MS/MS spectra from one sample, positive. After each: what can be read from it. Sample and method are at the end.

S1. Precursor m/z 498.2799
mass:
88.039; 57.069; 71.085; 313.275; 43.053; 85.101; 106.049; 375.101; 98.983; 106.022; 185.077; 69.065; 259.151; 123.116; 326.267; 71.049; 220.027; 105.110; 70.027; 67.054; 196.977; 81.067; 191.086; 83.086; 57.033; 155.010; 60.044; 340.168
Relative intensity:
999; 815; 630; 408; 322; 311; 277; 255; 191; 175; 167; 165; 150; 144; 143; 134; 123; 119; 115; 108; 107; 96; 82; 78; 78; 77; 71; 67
Tentatively the lipid LPS 16:0 (C22H44NO9P, [M+H]+). This scan alone may not settle the call. Eluted at 10.6 min.
Annotated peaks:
- 43.053 C3H7+
- 57.033 C3H5O+
- 57.069 C4H9+
- 60.044 C2H6NO+
- 67.054 C5H7+
- 71.049 C4H7O+
- 71.085 C5H11+
- 83.086 C6H11+
- 85.101 C6H13+
- 88.039 C3H6NO2+
- 98.983 H4O4P+
- 106.049 C3H8NO3+
- 123.116 C9H15+
- 155.010 C3H8O5P+
- 191.086 C15H11+
- 313.275 C19H37O3+ (C3H8NO6P lost)
- 326.267 C19H36NO3+ (C3H9O6P lost)

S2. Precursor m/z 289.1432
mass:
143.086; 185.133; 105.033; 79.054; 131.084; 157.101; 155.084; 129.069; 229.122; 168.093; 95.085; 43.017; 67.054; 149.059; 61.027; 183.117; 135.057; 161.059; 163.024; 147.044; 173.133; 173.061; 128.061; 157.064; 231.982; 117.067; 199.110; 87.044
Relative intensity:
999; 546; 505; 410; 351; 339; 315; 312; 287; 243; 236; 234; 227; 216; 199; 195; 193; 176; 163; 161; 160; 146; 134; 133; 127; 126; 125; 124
Ion C17H21O4+, likely [M+H]+ of C17H20O4; structure open. Eluted at 10.2 min.
Annotated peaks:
- 43.017 C2H3O+
- 67.054 C5H7+
- 79.054 C6H7+
- 87.044 C4H7O2+
- 95.085 C7H11+ (C10H10O4 lost)
- 105.033 C7H5O+ (C10H16O3 lost)
- 128.061 C10H8+•
- 129.069 C10H9+ (C7H12O4 lost)
- 131.084 C10H11+ (C7H10O4 lost)
- 143.086 C11H11+ (C6H10O4 lost)
- 147.044 C9H7O2+ (C8H14O2 lost)
- 149.059 C9H9O2+ (C8H12O2 lost)
- 157.064 C11H9O+ (C6H12O3 lost)
- 157.101 C12H13+ (C5H8O4 lost)
- 161.059 C10H9O2+ (C7H12O2 lost)
- 168.093 C13H12+•
- 173.133 C13H17+ (C4H4O4 lost)
- 183.117 C14H15+ (C3H6O4 lost)
- 185.133 C14H17+ (C3H4O4 lost)
- 199.110 C14H15O+ (C3H6O3 lost)
- 229.122 C15H17O2+ (C2H4O2 lost)

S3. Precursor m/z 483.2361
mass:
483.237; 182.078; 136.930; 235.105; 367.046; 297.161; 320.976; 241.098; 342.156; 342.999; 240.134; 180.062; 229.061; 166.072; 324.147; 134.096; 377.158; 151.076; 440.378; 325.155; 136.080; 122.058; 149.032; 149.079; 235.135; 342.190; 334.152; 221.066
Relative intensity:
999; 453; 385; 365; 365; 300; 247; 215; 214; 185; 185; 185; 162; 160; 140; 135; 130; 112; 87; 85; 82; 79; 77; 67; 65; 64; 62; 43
Tentatively Aspergillamide E, CC(=O)NC(C(=O)N(C)C(Cc1ccccc1)C(=O)NC=Cc1c[nH]c2ccccc12)C(C)C or a related isomer (C27H32N4O3, [M+Na]+). This ion alone may not settle the call. Eluted at 9.8 min.
Annotated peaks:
- 122.058 C5H9NNaO+
- 134.096 C9H12N+
- 149.032 C5H6N2NaO2+
- 149.079 C5H10N4Na+
- 180.062 C7H11NNaO3+
- 182.078 C7H13NNaO3+
- 221.066 C9H9N4O3+
- 235.105 C10H16N2NaO3+
- 235.135 C17H17N+•
- 240.134 C11H18N3O3+
- 324.147 C20H19N3Na+ (C7H13NO3 lost)
- 334.152 C18H21N3NaO2+ (C9H11NO lost)
- 342.156 C20H21N3NaO+ (C7H11NO2 lost)
- 342.190 C18H27N2NaO3+•
- 483.237 C27H32N4NaO3+ precursor

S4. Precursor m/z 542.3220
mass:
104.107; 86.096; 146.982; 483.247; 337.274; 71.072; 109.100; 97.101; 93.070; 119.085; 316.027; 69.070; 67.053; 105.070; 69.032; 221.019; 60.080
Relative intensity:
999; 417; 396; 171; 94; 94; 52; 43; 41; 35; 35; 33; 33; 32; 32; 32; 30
Ion C26H50NNaO7P+, likely [M+Na]+ of C26H50NO7P; structure open. Class: Glycerophospholipids. Eluted at 10.4 min.
Annotated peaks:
- 86.096 C5H12N+
- 93.070 C7H9+
- 97.101 C7H13+
- 104.107 C5H14NO+
- 109.100 C8H13+
- 146.982 C2H5NaO4P+
- 337.274 C21H37O3+
- 483.247 C23H41NaO7P+ (C3H9N lost)

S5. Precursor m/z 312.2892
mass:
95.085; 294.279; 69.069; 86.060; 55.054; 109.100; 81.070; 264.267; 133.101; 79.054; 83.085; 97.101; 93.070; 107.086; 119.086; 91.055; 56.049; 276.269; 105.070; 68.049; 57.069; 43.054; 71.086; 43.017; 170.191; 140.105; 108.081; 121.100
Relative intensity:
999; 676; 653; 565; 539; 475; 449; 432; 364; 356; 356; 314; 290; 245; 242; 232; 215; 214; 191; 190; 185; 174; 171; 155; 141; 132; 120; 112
Tentatively the lipid SPB 19:2;O2 (C19H37NO2, [M+H]+). Eluted at 9.6 min.
Annotated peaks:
- 43.017 C2H3O+
- 43.054 C3H7+
- 55.054 C4H7+
- 56.049 C3H6N+
- 57.069 C4H9+
- 68.049 C4H6N+
- 69.069 C5H9+
- 71.086 C5H11+
- 79.054 C6H7+
- 81.070 C6H9+
- 83.085 C6H11+
- 86.060 C4H8NO+
- 91.055 C7H7+
- 93.070 C7H9+
- 95.085 C7H11+
- 97.101 C7H13+
- 105.070 C8H9+
- 107.086 C8H11+
- 108.081 C7H10N+
- 109.100 C8H13+
- 133.101 C10H13+ (C9H25NO2 lost)
- 264.267 C18H34N+ (CH4O2 lost)
- 276.269 C19H34N+ (2 H2O lost)
- 294.279 C19H36NO+ (H2O lost)

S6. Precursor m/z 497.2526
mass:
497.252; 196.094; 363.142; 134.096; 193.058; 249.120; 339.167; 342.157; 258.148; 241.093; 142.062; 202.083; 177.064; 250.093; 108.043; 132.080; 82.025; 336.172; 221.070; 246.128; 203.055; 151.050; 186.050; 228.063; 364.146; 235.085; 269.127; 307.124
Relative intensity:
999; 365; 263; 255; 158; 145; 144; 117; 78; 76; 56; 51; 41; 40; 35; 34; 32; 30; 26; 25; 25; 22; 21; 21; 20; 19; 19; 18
Tentatively Aspergillamide B, CC(=O)NC(CC(C)C)C(=O)N(C)C(Cc1ccccc1)C(=O)NC=Cc1c[nH]c2ccccc12 or a related isomer (C28H34N4O3, [M+Na]+). Eluted at 10.3 min.
Annotated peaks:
- 82.025 C2H5NNaO+
- 132.080 C9H10N+
- 134.096 C9H12N+
- 142.062 C8H9NNa+
- 151.050 C7H7N2O2+
- 177.064 C7H10N2NaO2+
- 193.058 C7H10N2NaO3+
- 196.094 C8H15NNaO3+
- 202.083 C10H13NNaO2+
- 221.070 C14H9N2O+
- 228.063 C11H11NNaO3+
- 235.085 C13H12N2NaO+
- 241.093 C12H14N2NaO2+
- 246.128 C18H16N+
- 249.120 C11H18N2NaO3+
- 258.148 C16H20NO2+
- 339.167 C18H24N2NaO3+ (C10H10N2 lost)
- 342.157 C20H21N3NaO+ (C8H13NO2 lost)
- 363.142 C18H20N4NaO3+ (C10H14 lost)
- 497.252 C28H34N4NaO3+ precursor
Chance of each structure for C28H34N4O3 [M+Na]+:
- Aspergillamide B, CC(=O)NC(CC(C)C)C(=O)N(C)C(Cc1ccccc1)C(=O)NC=Cc1c[nH]c2ccccc12 (0.64)
- CCC(C)C(NC(C)=O)C(=O)N(C)C(Cc1ccccc1)C(=O)NC=Cc1c[nH]c2ccccc12 (0.07)
- not listed (0.29)

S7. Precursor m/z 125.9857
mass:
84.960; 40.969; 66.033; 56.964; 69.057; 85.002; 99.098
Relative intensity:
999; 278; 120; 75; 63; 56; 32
Reads as inorganic or metal-containing ion. Eluted at 9.5 min.

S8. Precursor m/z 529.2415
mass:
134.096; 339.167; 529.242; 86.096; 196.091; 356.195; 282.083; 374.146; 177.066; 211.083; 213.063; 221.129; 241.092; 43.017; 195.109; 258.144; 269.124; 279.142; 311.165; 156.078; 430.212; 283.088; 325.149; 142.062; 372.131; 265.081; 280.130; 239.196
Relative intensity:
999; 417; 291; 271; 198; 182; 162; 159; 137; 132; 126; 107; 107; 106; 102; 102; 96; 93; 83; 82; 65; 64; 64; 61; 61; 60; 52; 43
Tentative composition C28H34N4NaO5+. This ion alone may not settle the call. Eluted at 9.9 min.
Annotated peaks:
- 86.096 C5H12N+
- 134.096 C9H12N+
- 142.062 C8H9NNa+
- 156.078 C9H11NNa+
- 177.066 C9H9N2O2+
- 213.063 C10H10N2NaO2+
- 241.092 C9H13N4O4+
- 258.144 C11H20N3O4+
- 265.081 C12H13N2O5+
- 269.124 C11H17N4O4+
- 279.142 C11H20N4NaO3+
- 282.083 C13H13N3NaO3+
- 311.165 C20H23O3+
- 372.131 C20H19N3NaO3+ (C8H15NO2 lost)
- 374.146 C20H21N3NaO3+ (C8H13NO2 lost)
- 529.242 C28H34N4NaO5+ precursor

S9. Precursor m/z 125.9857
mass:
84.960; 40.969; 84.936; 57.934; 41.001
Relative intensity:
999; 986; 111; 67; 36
Reads as inorganic or metal-containing ion. This scan alone may not settle the call. Eluted at 10.7 min.

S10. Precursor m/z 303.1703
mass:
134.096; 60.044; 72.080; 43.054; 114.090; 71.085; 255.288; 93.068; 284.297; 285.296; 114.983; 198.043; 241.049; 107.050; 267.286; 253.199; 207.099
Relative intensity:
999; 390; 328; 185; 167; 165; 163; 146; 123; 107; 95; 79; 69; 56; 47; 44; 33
Ion C17H23N2O3+, likely [M+H]+ of C17H22N2O3; structure open. Eluted at 9.8 min.
Annotated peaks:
- 43.054 C3H7+
- 60.044 C2H6NO+
- 71.085 C5H11+
- 72.080 C4H10N+
- 134.096 C9H12N+ (C8H11NO3 lost)

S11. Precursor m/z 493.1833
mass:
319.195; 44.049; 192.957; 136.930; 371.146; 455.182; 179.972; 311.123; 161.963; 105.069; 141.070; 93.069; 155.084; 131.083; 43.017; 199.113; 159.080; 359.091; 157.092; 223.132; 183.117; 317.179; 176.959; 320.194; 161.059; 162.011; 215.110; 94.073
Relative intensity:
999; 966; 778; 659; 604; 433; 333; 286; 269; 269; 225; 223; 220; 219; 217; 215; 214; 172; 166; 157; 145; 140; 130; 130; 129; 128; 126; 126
Tentative composition C26H30NaO8+. This scan alone may not settle the call. Much of the strong signal is not assigned to this ion. Eluted at 10.2 min.

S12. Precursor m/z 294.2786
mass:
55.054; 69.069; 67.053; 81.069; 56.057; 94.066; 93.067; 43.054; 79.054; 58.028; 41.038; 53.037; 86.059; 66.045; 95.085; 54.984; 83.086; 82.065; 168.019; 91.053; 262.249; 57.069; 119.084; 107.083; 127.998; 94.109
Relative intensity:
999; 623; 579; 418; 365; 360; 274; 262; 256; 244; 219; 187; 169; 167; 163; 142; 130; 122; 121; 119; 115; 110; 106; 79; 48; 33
Tentative composition C19H36NO+. Eluted at 9.5 min.
Annotated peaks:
- 41.038 C3H5+
- 43.054 C3H7+
- 55.054 C4H7+
- 57.069 C4H9+
- 58.028 C2H4NO+
- 69.069 C5H9+
- 79.054 C6H7+
- 81.069 C6H9+
- 82.065 C5H8N+
- 83.086 C6H11+
- 86.059 C4H8NO+
- 91.053 C7H7+
- 94.066 C6H8N+
- 95.085 C7H11+ (C12H25NO lost)

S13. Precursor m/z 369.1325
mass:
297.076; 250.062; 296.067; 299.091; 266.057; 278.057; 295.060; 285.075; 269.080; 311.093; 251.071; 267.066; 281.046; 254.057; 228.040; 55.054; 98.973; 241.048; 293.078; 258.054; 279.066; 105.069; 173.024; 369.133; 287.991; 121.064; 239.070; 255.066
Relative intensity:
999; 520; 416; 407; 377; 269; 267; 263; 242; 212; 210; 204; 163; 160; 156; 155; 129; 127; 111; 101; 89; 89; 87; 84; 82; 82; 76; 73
Ion C21H21O6+, likely [M+H]+ of C21H20O6; structure open. Eluted at 9.7 min.
Annotated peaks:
- 55.054 C4H7+
- 105.069 C8H9+
- 121.064 C8H9O+
- 239.070 C15H11O3+ (C6H10O3 lost)
- 241.048 C14H9O4+ (C7H12O2 lost)
- 250.062 C16H10O3+•
- 251.071 C16H11O3+ (C5H10O3 lost)
- 254.057 C15H10O4+•
- 266.057 C16H10O4+•
- 267.066 C16H11O4+ (C5H10O2 lost)
- 269.080 C16H13O4+ (C5H8O2 lost)
- 278.057 C17H10O4+•
- 279.066 C17H11O4+ (C4H10O2 lost)
- 285.075 C16H13O5+ (C5H8O lost)
- 295.060 C17H11O5+ (C4H10O lost)
- 296.067 C17H12O5+•
- 297.076 C17H13O5+ (C4H8O lost)
- 299.091 C17H15O5+ (C4H6O lost)
- 369.133 C21H21O6+ precursor

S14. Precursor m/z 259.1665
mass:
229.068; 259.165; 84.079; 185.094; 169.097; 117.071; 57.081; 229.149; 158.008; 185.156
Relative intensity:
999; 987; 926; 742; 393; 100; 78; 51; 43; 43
Tentative composition C12H23N2O4+. This ion alone may not settle the call. Eluted at 9.6 min.

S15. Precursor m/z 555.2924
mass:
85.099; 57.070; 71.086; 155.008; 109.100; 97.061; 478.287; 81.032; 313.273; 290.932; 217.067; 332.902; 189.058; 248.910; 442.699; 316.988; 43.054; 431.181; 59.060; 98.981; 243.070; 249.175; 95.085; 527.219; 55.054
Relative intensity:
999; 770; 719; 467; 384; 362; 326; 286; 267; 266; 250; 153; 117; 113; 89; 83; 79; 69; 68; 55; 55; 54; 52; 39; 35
Tentative composition C30H44NaO8+. Eluted at 10.6 min.

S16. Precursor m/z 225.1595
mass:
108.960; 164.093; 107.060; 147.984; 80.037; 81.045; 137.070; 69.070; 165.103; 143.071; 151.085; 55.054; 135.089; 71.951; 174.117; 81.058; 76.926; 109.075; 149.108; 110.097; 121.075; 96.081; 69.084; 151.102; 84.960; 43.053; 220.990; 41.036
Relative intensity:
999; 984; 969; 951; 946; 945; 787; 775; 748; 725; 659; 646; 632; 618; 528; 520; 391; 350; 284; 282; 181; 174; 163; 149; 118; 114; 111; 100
Tentative composition C12H21N2O2+. Eluted at 10.0 min.
Annotated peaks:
- 43.053 C3H7+ (C9H14N2O2 lost)
- 55.054 C4H7+ (C8H14N2O2 lost)
- 69.070 C5H9+ (C7H12N2O2 lost)
- 80.037 C4H4N2+•
- 81.045 C4H5N2+ (C8H16O2 lost)
- 96.081 C6H10N+ (C6H11NO2 lost)
- 107.060 C6H7N2+ (C6H14O2 lost)
- 109.075 C6H9N2+ (C6H12O2 lost)
- 110.097 C7H12N+ (C5H9NO2 lost)
- 121.075 C7H9N2+ (C5H12O2 lost)
- 137.070 C7H9N2O+ (C5H12O lost)
- 165.103 C9H13N2O+ (C3H8O lost)
Chance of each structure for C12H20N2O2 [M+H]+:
- Aspergillic acid, CCC(C)c1cnc(CC(C)C)c(=O)n1O (0.34)
- Deoxyneo-beta-hydroxyaspergillic acid, CC(C)Cc1ncc(CC(C)(C)O)[nH]c1=O (0.10)
- not listed (0.56)

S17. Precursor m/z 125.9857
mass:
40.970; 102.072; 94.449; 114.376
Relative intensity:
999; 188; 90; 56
Reads as inorganic or metal-containing ion. This scan alone may not settle the call. Eluted at 9.9 min.

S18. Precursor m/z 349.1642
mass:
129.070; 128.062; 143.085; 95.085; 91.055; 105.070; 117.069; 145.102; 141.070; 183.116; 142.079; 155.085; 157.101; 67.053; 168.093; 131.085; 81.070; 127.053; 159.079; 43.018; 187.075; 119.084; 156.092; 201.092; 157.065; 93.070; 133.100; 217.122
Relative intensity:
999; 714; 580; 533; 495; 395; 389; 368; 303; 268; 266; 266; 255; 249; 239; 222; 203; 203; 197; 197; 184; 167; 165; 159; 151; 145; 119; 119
Ion C19H25O6+, likely [M+H]+ of C19H24O6; structure open. Eluted at 10.2 min.
Annotated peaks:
- 43.018 C2H3O+
- 81.070 C6H9+
- 91.055 C7H7+
- 93.070 C7H9+
- 95.085 C7H11+
- 105.070 C8H9+
- 117.069 C9H9+
- 119.084 C9H11+
- 127.053 C10H7+
- 128.062 C10H8+•
- 129.070 C10H9+
- 131.085 C10H11+
- 141.070 C11H9+
- 143.085 C11H11+
- 145.102 C11H13+
- 155.085 C12H11+ (C7H14O6 lost)
- 157.065 C11H9O+ (C8H16O5 lost)
- 157.101 C12H13+ (C7H12O6 lost)
- 159.079 C11H11O+ (C8H14O5 lost)
- 168.093 C13H12+•
- 183.116 C14H15+ (C5H10O6 lost)
- 187.075 C12H11O2+ (C7H14O4 lost)
- 217.122 C14H17O2+ (C5H8O4 lost)

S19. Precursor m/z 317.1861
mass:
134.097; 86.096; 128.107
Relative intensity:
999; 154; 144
Tentative composition C18H25N2O3+. Class: Carboxylic acids and derivatives. Eluted at 10.2 min.
Annotated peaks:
- 86.096 C5H12N+
- 128.107 C7H14NO+ (C11H11NO2 lost)
- 134.097 C9H12N+ (C9H13NO3 lost)
Chance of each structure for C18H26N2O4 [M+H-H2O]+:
- Simplicilliumtide H, CCC(C)C(NC(C)=O)C(=O)N(C)C(Cc1ccccc1)C(=O)O (0.34)
- CC(=O)NC(CC(C)C)C(=O)N(C)C(Cc1ccccc1)C(=O)O (in silico) (0.06)
- not listed (0.60)

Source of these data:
Organism or sample type: Aspergillus section Flavi
Mass spectrometer: Agilent Quadrupole Time-of-Flight LC/MS
Study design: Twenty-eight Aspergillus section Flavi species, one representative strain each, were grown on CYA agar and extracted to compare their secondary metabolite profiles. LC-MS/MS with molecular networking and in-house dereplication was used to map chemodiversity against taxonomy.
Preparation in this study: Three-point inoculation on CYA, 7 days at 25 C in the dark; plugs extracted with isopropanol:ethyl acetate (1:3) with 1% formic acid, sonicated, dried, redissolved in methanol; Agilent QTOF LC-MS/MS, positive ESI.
This injection: extract: isopropanol:ethyl acetate (1:3) with 1% formic acid; material: agar culture plugs; medium: Czapek yeast agar (CYA); time: 7 days
Project: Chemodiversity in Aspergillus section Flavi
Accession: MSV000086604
